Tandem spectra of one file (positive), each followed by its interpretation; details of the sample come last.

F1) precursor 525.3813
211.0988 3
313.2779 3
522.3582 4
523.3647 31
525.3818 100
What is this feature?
Tentative composition C28H54NaO7+. This scan alone may not settle the call. Elutes at 8.6 min.

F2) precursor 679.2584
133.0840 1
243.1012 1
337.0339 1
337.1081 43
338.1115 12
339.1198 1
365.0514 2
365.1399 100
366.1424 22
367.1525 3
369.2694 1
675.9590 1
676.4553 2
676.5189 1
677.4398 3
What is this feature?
Formula candidates: C40H39O10+ (score 0.29, explains 80%). Elutes at 8.6 min.

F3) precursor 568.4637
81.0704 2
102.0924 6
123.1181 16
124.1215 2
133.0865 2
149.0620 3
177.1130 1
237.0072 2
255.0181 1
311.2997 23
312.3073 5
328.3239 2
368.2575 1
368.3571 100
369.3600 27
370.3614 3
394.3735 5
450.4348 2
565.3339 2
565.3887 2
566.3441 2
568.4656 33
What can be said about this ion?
Assigned ions: 368.3571 C23H46NO2+, 123.1181 C9H15+. C33H62NO6+; most likely C33H61NO6 as [M+H]+. No structure assigned. Confidence 0.88. Elutes at 8.7 min.
Chance of each structure for C33H61NO6 [M+H]+: CCCCCCCCCCCCCCCCCC(=O)OCCN1C(C)(C)CC(OC(=O)CCC(=O)O)CC1(C)C (in silico), p=0.22; other, p=0.78

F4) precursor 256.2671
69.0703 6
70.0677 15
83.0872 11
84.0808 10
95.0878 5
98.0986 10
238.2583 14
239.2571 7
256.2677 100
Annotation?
Fragments: 98.0986 C6H12N+, 95.0878 C7H11+, 84.0808 C5H10N+, 83.0872 C6H11+, 69.0703 C5H9+. C16H34NO+; most likely C16H33NO as [M+H]+. No structure assigned. Confidence 0.98. Elutes at 8.7 min.

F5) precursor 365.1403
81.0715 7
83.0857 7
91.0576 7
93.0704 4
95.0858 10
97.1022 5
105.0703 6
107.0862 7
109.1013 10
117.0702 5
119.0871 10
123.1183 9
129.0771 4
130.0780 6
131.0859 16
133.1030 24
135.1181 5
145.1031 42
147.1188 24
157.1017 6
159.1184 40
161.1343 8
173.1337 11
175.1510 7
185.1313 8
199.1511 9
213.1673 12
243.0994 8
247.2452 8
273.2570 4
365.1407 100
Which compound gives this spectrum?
Tentative composition C22H21O5+. Confidence 0.64. Elutes at 8.7 min.

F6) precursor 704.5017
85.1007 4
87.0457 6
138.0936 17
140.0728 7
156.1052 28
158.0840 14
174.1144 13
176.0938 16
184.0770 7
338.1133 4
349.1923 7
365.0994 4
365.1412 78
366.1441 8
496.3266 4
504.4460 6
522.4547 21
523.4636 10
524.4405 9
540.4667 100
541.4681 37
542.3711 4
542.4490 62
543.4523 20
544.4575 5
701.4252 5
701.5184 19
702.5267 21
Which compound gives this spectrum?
Precursor loses C6H10O5 to 542.4490. Fragments with one fitting formula: 140.0728 C7H10NO2+, 138.0936 C8H12NO+, 87.0457 C4H7O2+. Elutes at 8.8 min.

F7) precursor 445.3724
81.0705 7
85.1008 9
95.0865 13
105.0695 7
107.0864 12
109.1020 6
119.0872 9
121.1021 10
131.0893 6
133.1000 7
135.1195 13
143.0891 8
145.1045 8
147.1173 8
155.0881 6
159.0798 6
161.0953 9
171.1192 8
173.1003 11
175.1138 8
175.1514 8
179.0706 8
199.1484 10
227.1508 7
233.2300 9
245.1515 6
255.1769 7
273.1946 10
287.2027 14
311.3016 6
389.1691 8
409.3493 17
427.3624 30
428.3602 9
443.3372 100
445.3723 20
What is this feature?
Tentative composition C29H49O3+. This scan alone may not settle the call. Elutes at 8.8 min.

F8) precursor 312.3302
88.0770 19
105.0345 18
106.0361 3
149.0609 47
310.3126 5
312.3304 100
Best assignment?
Ion formula C20H42NO+; adduct and structure open. This scan alone may not settle the call. Elutes at 8.9 min.

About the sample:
Sample origin: Homo sapiens
Instrument: maXis
Preparation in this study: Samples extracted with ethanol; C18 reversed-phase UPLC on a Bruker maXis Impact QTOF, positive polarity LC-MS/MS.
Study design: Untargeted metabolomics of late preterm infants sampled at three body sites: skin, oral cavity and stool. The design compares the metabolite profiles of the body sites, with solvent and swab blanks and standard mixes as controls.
Material: feces
Clinical group: healthy late preterm infant
Method: C18 RP-UPLC maXis Impact positive mode
Accession: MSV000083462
